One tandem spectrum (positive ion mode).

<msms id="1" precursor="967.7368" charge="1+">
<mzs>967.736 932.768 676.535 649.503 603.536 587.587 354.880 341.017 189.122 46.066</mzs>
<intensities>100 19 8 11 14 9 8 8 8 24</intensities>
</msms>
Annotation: Low-mass fragments fit 46.066 C2H8N+. No formula scored well. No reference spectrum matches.

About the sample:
Organism: Homo sapiens
MS platform: 6545 Q-TOF LC/MS
Title: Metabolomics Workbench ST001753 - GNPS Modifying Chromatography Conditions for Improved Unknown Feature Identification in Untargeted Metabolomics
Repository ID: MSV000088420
